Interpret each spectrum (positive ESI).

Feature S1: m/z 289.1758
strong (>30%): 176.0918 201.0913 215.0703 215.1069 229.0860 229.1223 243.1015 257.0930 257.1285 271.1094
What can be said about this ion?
Ion formula probably C13H25N2O5+. This spectrum alone may not be enough to confirm it. Eluted at 334 s.

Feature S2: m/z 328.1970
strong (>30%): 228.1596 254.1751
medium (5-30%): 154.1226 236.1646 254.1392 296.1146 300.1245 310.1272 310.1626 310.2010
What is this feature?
No confident formula. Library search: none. Eluted at 335 s.

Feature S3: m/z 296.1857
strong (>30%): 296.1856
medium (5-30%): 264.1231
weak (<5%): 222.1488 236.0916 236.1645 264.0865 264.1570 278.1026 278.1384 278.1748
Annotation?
Losses from the precursor: H2O to 278.1748, C2H4O2 to 236.1645. No confident formula. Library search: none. Eluted at 337 s.

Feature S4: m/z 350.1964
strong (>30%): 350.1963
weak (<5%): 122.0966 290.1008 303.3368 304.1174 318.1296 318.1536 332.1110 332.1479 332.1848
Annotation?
Ion formula probably C19H28NO5+. This scan alone may not settle the call. Eluted at 337 s.

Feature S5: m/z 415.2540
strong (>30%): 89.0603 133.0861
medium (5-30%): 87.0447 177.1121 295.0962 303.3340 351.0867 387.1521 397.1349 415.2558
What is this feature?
[M+H]+ of C18H38O10; best candidate, uncertain: Nonaethylene glycol, OCCOCCOCCOCCOCCOCCOCCOCCOCCO. Likely class: Organooxygen compounds. Eluted at 338 s.
Annotated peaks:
87.0447: C4H7O2+
89.0603: C4H9O2+
133.0861: C6H13O3+
177.1121: C8H17O4+
415.2558: C18H39O10+ (precursor)
Structure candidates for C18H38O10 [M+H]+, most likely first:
Nonaethylene glycol, OCCOCCOCCOCCOCCOCCOCCOCCOCCO: 57%
not listed: 43%

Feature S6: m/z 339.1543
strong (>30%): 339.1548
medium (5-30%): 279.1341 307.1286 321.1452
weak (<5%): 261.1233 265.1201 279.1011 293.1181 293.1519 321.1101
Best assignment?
Ion formula probably C16H23N2O6+. Another ion of the same compound would help confirm this. Eluted at 338 s.

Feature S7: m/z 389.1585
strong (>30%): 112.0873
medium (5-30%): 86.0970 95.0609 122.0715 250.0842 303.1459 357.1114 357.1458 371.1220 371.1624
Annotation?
Fragments with one fitting formula: 122.0715 C6H8N3+, 112.0873 C5H10N3+, 95.0609 C5H7N2+, 86.0970 C5H12N+. No confident formula. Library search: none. Eluted at 338 s.

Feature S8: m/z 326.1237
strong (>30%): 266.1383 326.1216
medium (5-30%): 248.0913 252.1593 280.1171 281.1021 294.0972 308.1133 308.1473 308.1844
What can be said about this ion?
Losses from the precursor: H2O to 308.1133, CH4O to 294.0972, CH3NO to 281.1021. No confident formula. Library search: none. Eluted at 341 s.

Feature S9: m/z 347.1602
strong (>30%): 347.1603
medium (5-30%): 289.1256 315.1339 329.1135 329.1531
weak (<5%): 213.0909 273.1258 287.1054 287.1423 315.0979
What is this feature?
Ion formula C18H23N2O5+; adduct and structure open. This scan alone may not settle the call. Eluted at 342 s.

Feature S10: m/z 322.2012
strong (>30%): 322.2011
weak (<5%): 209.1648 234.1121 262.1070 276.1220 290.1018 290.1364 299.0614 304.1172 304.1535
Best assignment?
Ion formula probably C18H28NO4+. This spectrum alone may not be enough to confirm it. Eluted at 342 s.

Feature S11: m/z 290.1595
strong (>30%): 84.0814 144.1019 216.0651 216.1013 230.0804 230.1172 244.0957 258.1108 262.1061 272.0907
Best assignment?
Losses from the precursor: C6H10O4 to 144.1019. Fragments with one fitting formula: 144.1019 C7H14NO2+, 84.0814 C5H10N+. No confident formula. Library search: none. Eluted at 343 s.

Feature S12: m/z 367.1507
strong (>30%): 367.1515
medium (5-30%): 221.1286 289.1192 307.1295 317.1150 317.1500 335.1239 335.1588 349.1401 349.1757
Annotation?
Ion formula probably C17H23N2O7+. This scan alone may not settle the call. Eluted at 343 s.
Annotated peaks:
221.1286: C12H17N2O2+
289.1192: C15H17N2O4+ loss of C2H6O3
307.1295: C15H19N2O5+ loss of C2H4O2
317.1150: C16H17N2O5+ loss of CH6O2
335.1239: C16H19N2O6+ loss of CH4O
349.1401: C17H21N2O6+ loss of H2O
367.1515: C17H23N2O7+ (precursor)

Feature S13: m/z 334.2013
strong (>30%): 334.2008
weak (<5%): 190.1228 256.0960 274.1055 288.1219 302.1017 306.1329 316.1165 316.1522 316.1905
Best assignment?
Ion formula C19H28NO4+; adduct and structure open. This scan alone may not settle the call. Eluted at 344 s.

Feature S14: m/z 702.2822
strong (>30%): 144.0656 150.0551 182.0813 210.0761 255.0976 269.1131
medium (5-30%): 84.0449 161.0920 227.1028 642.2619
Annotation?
Ion formula probably C29H44N5O15+. Eluted at 345 s.
Annotated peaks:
84.0449: C4H6NO+
144.0656: C6H10NO3+
150.0551: C8H8NO2+
161.0920: C6H13N2O3+
182.0813: C9H12NO3+
210.0761: C10H12NO4+
227.1028: C10H15N2O4+
255.0976: C11H15N2O5+
269.1131: C12H17N2O5+
642.2619: C27H40N5O13+ loss of C2H4O2

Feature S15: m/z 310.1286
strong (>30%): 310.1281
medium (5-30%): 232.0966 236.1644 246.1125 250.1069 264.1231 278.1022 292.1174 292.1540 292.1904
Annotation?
Ion formula C15H20NO6+; adduct and structure open. Eluted at 347 s.

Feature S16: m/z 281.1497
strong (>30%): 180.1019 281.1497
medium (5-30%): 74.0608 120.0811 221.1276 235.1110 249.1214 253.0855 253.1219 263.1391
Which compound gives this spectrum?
Likely formula C14H20N2O4 ([M+H]+, ion C14H21N2O4+). Eluted at 347 s.

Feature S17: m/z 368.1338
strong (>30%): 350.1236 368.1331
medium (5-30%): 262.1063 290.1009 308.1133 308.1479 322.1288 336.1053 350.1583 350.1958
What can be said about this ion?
Ion formula probably C17H22NO8+. This spectrum alone may not be enough to confirm it. Eluted at 347 s.

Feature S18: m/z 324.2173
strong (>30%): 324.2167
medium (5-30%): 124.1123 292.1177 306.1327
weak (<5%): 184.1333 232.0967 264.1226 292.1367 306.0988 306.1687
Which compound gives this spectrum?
Likely formula C18H29NO4 ([M+H]+, ion C18H30NO4+). Eluted at 348 s.

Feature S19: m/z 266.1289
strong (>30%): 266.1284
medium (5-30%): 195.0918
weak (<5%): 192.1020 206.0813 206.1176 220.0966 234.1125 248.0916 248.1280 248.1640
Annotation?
Formula candidates: C16H16N3O+, score 0.30. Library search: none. Eluted at 348 s.

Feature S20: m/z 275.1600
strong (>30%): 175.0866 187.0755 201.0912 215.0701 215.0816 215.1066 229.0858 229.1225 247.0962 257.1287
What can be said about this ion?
Ion formula probably C12H23N2O5+. Eluted at 349 s.

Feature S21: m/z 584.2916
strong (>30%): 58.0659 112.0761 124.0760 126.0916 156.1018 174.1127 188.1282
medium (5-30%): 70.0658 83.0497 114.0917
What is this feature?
Fragments with one fitting formula: 174.1127 C8H16NO3+, 126.0916 C7H12NO+, 124.0760 C7H10NO+, 114.0917 C6H12NO+, 112.0761 C6H10NO+, 83.0497 C5H7O+. No confident formula. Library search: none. Eluted at 349 s.

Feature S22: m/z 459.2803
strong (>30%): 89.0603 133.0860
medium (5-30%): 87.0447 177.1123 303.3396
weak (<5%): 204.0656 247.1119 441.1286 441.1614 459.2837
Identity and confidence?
Likely decaethylene glycol, OCCOCCOCCOCCOCCOCCOCCOCCOCCOCCO (C20H42O11, [M+H]+). Likely class: Organooxygen compounds. Eluted at 350 s.
Annotated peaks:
87.0447: C4H7O2+
89.0603: C4H9O2+
133.0860: C6H13O3+
177.1123: C8H17O4+
459.2837: C20H43O11+ (precursor)
Structure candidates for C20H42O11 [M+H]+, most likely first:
decaethylene glycol, OCCOCCOCCOCCOCCOCCOCCOCCOCCOCCO: 89%
not listed: 11%

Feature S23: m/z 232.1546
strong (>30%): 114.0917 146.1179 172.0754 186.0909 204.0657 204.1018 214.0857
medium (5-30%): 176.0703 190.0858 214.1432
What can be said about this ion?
Ion formula probably C11H22NO4+. Eluted at 350 s.

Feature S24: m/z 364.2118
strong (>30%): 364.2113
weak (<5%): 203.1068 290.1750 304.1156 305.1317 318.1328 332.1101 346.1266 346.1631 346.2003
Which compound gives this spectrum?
Ion formula probably C20H30NO5+. Eluted at 352 s.

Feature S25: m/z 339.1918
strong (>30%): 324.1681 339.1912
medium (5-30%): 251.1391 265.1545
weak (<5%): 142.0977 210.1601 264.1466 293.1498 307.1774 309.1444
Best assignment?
Ion formula probably C17H27N2O5+. Eluted at 354 s.
Annotated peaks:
251.1391: C13H19N2O3+ loss of C4H8O2
265.1545: C14H21N2O3+ loss of C3H6O2
293.1498: C15H21N2O4+ loss of C2H6O
309.1444: C15H21N2O5+ loss of C2H6
324.1681: C16H24N2O5+•
339.1912: C17H27N2O5+ (precursor)

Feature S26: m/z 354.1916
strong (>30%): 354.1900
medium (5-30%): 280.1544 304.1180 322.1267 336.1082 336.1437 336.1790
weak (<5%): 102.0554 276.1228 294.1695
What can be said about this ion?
Fragments with one fitting formula: 102.0554 C4H8NO2+. No confident formula. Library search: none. Eluted at 356 s.

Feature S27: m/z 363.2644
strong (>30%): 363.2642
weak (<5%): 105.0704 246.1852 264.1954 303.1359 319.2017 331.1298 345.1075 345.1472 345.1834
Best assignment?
Ion formula probably C21H35N2O3+. Eluted at 357 s.

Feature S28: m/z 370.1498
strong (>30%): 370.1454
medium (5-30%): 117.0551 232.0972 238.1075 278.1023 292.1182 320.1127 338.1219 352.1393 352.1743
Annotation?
Ion formula probably C17H24NO8+. This scan alone may not settle the call. Eluted at 357 s.
Annotated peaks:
117.0551: C5H9O3+
232.0972: C13H14NO3+
238.1075: C12H16NO4+
278.1023: C14H16NO5+ loss of C3H8O3
292.1182: C15H18NO5+ loss of C2H6O3
352.1393: C17H22NO7+ loss of H2O

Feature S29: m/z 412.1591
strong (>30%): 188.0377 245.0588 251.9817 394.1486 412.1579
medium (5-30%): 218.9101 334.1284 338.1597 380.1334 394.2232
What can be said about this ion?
Ion formula probably C19H26NO9+. This scan alone may not settle the call. Eluted at 358 s.

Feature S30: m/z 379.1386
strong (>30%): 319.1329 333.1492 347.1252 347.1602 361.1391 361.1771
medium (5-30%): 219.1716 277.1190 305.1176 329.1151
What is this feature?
Ion formula probably C19H23O8+. Eluted at 358 s.

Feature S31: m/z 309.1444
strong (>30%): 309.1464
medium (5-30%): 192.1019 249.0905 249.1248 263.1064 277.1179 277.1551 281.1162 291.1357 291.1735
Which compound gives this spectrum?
Likely formula C15H20N2O5 ([M+H]+, ion C15H21N2O5+). Eluted at 360 s.

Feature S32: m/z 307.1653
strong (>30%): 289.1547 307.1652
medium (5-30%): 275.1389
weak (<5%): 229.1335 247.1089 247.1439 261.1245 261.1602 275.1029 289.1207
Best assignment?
Likely formula C16H22N2O4 ([M+H]+, ion C16H23N2O4+). Eluted at 360 s.
Annotated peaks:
229.1335: C14H17N2O+ loss of C2H6O3
247.1089: C13H15N2O3+ loss of C3H8O
261.1602: C15H21N2O2+ loss of CH2O2
275.1389: C15H19N2O3+ loss of CH4O
289.1547: C16H21N2O3+ loss of H2O
307.1652: C16H23N2O4+ (precursor)

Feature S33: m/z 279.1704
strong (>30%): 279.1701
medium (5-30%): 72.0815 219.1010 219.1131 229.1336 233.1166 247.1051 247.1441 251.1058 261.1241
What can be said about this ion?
Ion formula probably C15H23N2O3+. Eluted at 362 s.
Annotated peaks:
72.0815: C4H10N+
219.1131: C12H15N2O2+ loss of C3H8O
229.1336: C14H17N2O+ loss of CH6O2
247.1441: C14H19N2O2+ loss of CH4O
279.1701: C15H23N2O3+ (precursor)

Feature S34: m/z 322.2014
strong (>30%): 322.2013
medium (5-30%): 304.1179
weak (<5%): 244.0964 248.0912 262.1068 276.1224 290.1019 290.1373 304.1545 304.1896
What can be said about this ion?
Ion formula C18H28NO4+; adduct and structure open. This scan alone may not settle the call. Eluted at 363 s.

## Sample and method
Listed for the study as a whole: Synechococcus, environmental samples
Instrument: Orbitrap QExactive HF
Preparation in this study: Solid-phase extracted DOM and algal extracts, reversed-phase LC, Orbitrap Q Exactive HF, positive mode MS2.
Material: mixture of algal extract and marine DOM
Study: DOM Interlab-LCMS 2021 - lab15
